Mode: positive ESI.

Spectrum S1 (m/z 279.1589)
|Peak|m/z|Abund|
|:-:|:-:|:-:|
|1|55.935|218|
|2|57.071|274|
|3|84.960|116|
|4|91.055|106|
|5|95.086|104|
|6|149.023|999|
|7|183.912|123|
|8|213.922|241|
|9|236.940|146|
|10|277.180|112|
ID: C16H23O4+; most likely C16H22O4 as [M+H]+. No structure assigned. Class: Benzene and substituted derivatives. Retention 64 s.
Candidates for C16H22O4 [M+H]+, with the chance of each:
  Dibutyl phthalate, CCCCOC(=O)c1ccccc1C(=O)OCCCC (0.35)
  Diisobutyl phthalate, CC(C)COC(=O)c1ccccc1C(=O)OCC(C)C (0.07)
  not listed (0.58)
Assigned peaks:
  57.071 = C4H9+
  91.055 = C7H7+
  95.086 = C7H11+
  149.023 = C8H5O3+

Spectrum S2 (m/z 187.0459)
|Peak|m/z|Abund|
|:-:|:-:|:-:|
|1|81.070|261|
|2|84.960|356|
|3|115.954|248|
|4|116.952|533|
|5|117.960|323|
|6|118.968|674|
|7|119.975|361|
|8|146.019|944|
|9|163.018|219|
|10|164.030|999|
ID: Ion formula probably C5H7N4O4+. This ion alone may not settle the call. Some main peaks are unassigned, so the spectrum may be mixed. Retention 54 s.

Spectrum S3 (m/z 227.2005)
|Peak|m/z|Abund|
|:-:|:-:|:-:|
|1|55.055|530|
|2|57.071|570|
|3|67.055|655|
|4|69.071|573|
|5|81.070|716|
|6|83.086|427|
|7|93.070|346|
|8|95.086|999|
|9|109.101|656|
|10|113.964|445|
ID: Low-mass fragments fit 109.101 C8H13+, 95.086 C7H11+, 83.086 C6H11+, 81.070 C6H9+, 69.071 C5H9+, 67.055 C5H7+, 57.071 C4H9+, 55.055 C4H7+. Retention 56 s.

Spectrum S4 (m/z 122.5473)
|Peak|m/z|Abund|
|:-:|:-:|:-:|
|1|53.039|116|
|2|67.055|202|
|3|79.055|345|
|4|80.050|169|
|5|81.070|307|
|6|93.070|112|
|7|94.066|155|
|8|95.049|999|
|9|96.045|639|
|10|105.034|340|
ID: Unassigned. Retention 57 s.

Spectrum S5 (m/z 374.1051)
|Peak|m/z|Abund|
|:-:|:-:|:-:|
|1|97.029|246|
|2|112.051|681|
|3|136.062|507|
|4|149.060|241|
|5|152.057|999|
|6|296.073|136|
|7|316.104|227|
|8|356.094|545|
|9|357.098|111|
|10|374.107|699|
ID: Composition C13H21NNaO10+; not identified further. A better scan would help confirm this. Retention 59 s.

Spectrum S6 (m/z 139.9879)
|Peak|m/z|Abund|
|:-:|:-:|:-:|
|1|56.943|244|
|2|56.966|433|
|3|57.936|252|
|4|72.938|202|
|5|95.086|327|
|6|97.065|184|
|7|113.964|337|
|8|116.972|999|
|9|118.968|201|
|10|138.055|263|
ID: Likely inorganic or metal-containing ion. A better scan would help confirm this. Retention 59 s.

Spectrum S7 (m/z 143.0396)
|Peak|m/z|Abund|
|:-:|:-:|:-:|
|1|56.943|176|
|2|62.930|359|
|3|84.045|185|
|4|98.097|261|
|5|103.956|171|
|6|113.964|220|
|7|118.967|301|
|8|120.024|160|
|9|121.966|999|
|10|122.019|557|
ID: Likely inorganic or metal-containing ion. A better scan would help confirm this. Retention 54 s.

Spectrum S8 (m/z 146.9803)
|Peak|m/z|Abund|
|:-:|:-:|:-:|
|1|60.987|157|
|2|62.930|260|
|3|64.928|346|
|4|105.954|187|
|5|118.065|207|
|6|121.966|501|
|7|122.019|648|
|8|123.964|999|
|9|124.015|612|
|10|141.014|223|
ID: Not annotated. Retention 57 s.

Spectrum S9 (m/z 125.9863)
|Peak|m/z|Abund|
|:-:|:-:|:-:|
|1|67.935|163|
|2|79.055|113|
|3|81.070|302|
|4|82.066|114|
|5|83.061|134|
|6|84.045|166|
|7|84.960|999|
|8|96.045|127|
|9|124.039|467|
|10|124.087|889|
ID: Not annotated. Retention 54 s.

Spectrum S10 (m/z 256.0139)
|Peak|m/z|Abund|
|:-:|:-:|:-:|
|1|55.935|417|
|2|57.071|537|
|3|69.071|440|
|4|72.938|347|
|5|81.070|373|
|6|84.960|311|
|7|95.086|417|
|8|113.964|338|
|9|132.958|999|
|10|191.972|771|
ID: No confident match or formula. Retention 63 s.

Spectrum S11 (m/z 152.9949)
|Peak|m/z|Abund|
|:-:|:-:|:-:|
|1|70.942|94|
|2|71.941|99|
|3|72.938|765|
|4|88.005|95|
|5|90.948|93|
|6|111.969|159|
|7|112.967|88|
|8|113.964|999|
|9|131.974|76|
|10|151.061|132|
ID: Likely inorganic or metal-containing ion. Retention 56 s.

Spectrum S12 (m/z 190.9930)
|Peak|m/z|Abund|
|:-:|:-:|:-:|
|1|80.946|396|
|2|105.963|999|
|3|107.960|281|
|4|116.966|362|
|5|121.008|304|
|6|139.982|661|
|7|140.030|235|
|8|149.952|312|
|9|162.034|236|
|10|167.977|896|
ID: Likely inorganic or metal-containing ion. A better scan would help confirm this. Retention 58 s.

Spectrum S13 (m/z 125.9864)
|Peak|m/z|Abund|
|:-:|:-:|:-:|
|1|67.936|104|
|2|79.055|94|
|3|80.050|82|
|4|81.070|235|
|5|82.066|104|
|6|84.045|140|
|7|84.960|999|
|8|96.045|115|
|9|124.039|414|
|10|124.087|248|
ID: No annotation. Retention 64 s.

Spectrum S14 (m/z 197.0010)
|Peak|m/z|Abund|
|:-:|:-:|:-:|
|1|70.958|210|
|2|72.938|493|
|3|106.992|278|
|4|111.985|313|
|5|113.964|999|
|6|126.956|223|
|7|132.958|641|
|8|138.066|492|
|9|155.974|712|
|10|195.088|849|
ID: Likely inorganic or metal-containing ion. Retention 61 s.

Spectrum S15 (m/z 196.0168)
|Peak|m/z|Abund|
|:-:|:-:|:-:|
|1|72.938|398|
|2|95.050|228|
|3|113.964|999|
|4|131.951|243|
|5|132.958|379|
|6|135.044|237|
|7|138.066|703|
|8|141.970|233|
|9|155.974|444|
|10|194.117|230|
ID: Likely inorganic or metal-containing ion. Retention 55 s.

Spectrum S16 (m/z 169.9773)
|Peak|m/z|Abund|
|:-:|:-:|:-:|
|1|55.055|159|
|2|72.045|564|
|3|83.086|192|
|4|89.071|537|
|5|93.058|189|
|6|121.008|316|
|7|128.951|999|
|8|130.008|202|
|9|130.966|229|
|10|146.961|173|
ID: Likely inorganic or metal-containing ion. Retention 57 s.

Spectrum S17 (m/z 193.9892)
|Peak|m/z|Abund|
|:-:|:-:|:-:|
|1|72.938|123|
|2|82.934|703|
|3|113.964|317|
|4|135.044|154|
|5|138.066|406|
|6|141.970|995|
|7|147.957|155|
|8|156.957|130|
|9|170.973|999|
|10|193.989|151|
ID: Likely inorganic or metal-containing ion. Retention 59 s.

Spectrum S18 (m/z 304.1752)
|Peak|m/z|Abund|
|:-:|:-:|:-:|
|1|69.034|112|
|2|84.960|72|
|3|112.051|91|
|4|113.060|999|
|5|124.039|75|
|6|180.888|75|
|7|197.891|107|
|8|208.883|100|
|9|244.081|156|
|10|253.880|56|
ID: Ion formula probably C14H26NO6+. Retention 62 s.
Assigned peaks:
  69.034 = C4H5O+
  113.060 = C6H9O2+
  124.039 = C6H6NO2+

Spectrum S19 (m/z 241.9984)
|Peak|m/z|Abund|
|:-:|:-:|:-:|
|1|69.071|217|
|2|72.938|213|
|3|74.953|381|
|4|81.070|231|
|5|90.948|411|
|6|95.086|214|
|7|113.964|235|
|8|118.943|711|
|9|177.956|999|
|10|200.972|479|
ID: No annotation. Retention 61 s.

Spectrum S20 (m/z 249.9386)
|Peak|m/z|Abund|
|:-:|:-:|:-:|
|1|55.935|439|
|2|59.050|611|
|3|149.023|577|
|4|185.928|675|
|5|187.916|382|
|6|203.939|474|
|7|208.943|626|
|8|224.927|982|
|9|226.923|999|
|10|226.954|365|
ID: Likely inorganic or metal-containing ion. Retention 63 s.

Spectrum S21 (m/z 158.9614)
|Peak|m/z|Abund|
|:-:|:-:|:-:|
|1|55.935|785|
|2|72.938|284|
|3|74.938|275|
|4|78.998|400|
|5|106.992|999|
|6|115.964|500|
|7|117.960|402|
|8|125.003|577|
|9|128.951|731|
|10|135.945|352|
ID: Likely inorganic or metal-containing ion. Retention 60 s.

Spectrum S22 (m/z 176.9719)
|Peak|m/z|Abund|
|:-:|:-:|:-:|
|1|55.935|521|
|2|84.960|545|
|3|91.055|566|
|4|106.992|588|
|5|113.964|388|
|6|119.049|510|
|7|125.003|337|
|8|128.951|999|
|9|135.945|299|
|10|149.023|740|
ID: Likely iron adduct ion: FeC4H6N2ONa+. A better scan would help confirm this. Retention 63 s.

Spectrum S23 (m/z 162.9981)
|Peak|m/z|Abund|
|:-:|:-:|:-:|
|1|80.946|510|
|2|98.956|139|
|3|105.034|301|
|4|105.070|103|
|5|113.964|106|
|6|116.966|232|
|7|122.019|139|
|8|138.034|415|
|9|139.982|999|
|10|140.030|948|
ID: Likely inorganic or metal-containing ion. A better scan would help confirm this. Retention 58 s.

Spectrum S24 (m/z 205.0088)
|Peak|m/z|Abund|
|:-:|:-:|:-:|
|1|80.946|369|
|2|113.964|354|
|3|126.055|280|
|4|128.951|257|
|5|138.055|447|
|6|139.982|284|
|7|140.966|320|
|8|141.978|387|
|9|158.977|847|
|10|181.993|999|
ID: Unknown. Retention 63 s.

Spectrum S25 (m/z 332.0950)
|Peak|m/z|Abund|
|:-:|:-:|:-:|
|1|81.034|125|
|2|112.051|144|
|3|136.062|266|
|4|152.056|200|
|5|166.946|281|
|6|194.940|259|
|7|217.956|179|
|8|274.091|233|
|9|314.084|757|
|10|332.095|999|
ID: Ion formula probably C11H19NNaO9+. Retention 60 s.
Candidates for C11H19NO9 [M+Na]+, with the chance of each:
  N-acetylneuraminate, CC(=O)NC1C(O)CC(O)(C(=O)O)OC1C(O)C(O)CO (0.26)
  not listed (0.74)
Assigned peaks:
  81.034 = C5H5O+
  152.056 = C4H10NO5+
  274.091 = C9H17NNaO7+ loss of C2H2O2
  314.084 = C11H17NNaO8+ loss of H2O
  332.095 = precursor

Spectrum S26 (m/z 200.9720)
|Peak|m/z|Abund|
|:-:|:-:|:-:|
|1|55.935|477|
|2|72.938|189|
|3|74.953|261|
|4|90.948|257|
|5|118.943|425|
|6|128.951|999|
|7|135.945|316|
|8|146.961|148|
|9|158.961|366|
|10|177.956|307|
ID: Likely inorganic or metal-containing ion. Retention 64 s.

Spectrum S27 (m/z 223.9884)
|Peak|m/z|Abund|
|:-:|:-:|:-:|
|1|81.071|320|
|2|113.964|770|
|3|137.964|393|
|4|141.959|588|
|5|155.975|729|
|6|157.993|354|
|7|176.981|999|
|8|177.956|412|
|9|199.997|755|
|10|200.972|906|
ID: Likely inorganic or metal-containing ion. A better scan would help confirm this. Retention 62 s.

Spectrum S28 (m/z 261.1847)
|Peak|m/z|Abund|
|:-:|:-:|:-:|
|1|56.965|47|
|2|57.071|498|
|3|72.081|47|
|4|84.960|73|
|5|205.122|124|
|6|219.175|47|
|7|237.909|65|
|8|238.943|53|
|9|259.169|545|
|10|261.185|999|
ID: C17H25O2+; most likely C17H24O2 as [M+H]+. No structure assigned. Retention 60 s.

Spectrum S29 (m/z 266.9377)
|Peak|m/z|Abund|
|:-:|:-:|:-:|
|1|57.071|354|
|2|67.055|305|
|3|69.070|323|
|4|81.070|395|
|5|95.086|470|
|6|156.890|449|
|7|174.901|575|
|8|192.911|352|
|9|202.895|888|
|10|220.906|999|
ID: Low-mass fragments fit 57.071 C4H9+. Retention 55 s.

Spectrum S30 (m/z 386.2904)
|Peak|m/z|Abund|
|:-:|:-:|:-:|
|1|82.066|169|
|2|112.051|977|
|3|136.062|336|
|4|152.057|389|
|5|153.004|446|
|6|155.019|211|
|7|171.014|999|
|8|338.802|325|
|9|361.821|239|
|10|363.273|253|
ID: Low-mass fragments fit 136.062 C5H6N5+, 112.051 C4H6N3O+, 82.066 C5H8N+. Retention 61 s.

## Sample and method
Acquired on: Q Exactive
Run type: blank
Method: C8 column, positive mode, Q Exactive
Data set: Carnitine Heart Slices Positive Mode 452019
